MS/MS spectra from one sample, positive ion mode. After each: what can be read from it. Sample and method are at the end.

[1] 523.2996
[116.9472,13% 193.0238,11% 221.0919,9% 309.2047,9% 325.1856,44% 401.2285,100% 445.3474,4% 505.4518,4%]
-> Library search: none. Formula candidates: C25H44N2NaO8+ (score 0.21, explains 66%). tR 29.3 min.

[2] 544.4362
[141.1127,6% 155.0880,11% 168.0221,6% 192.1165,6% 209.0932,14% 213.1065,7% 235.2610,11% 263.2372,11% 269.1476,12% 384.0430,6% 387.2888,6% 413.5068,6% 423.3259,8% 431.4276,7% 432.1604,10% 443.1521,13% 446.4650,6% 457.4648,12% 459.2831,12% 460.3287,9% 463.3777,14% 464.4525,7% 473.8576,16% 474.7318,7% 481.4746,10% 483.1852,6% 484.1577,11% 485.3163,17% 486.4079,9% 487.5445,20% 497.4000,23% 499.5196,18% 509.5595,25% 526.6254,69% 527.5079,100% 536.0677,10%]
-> Ion formula probably C34H58NO4+. Much of the strong signal is not assigned to this ion. tR 28.7 min.

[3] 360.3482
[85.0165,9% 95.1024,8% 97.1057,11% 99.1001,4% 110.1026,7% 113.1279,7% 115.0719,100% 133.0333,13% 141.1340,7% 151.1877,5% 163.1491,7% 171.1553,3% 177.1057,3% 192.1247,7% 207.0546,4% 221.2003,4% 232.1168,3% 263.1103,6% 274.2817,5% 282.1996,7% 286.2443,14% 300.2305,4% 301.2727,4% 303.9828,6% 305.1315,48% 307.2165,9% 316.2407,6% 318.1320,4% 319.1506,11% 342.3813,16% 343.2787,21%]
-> Ion formula probably C21H46NO3+. This scan alone may not settle the call. Much of the strong signal is not assigned to this ion. tR 28.5 min.

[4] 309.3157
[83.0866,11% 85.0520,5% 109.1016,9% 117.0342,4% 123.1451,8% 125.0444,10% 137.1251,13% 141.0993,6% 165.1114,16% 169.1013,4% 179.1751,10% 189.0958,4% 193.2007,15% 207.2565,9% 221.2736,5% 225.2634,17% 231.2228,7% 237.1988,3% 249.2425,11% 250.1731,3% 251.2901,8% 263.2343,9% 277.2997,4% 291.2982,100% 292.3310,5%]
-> Composition C21H41O+; not identified further. This scan alone may not settle the call. Much of the strong signal is not assigned to this ion. tR 28.7 min.

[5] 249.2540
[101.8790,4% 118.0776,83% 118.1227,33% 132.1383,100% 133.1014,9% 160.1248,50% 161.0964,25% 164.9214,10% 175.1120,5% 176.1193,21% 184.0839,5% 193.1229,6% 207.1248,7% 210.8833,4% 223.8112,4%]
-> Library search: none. Formula: undetermined. Fragments with one fitting formula: 132.1383 C7H18NO+, 118.1227 C6H16NO+. tR 30.1 min.

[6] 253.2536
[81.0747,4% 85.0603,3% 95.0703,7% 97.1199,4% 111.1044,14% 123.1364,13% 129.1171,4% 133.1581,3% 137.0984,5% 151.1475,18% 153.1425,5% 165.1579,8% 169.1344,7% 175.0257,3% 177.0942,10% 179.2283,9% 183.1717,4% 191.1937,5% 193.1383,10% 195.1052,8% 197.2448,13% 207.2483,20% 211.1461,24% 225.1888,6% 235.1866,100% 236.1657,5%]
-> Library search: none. Formula: undetermined. Neutral losses: CH2O2 to 207.2483. Fragments with one fitting formula: 151.1475 C11H19+. tR 21.3 min.

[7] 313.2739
[95.0851,69%(C7H11+) 97.1009,97%(C7H13+) 109.1011,48%(C8H13+) 111.0803,18%(C7H11O+) 111.1168,64%(C8H15+) 113.0959,67%(C7H13O+) 123.1172,40%(C9H15+) 125.1323,14%(C9H17+) 133.1016,22%(C10H13+) 135.1168,36%(C10H15+) 137.1329,28%(C10H17+) 139.1112,15%(C9H15O+) 141.1273,21%(C9H17O+) 147.1169,23%(C11H15+) 149.1325,28%(C11H17+) 151.1114,15%(C10H15O+) 151.1485,15%(C11H19+) 161.1328,36%(C12H17+) 163.1486,30%(C12H19+) 165.1271,25%(C11H17O+) 175.1479,19% 179.1435,34% 179.1792,15%(C13H23+) 181.1589,15%(C12H21O+) 189.1635,15% 193.1586,17% 207.1746,18% 235.2423,37%(C17H31+) 245.2259,78%(C18H29+) 253.2528,100%(C17H33O+) 255.8896,67% 263.2368,61%(C18H31O+) 271.1670,27% 281.2474,87%(C18H33O2+) 299.2575,92%(C18H35O3+) 313.2757,75%(precursor)]
-> Ion C19H37O3+, likely [M+H]+ of C19H36O3; structure open. Likely class: Fatty Acyls. Confidence 0.89. tR 23.1 min.

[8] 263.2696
[95.0852,3% 104.9920,5% 123.1178,4%(C9H15+) 132.1384,100%(C7H18NO+) 135.0808,3% 151.0754,3% 193.1237,4% 245.1902,3% 245.2263,8%]
-> Ion formula probably C14H35N2O2+. Confidence 0.74. tR 17.9 min.

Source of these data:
Source: Homo sapiens
MS platform: LTQ Orbitrap Velos
Preparation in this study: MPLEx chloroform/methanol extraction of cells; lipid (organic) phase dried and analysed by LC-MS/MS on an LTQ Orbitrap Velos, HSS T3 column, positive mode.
Treatment: icMERS-CoV infection
Method: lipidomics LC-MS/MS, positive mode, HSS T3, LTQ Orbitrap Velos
Time: 12 h
Material: primary lung fibroblasts
Dataset: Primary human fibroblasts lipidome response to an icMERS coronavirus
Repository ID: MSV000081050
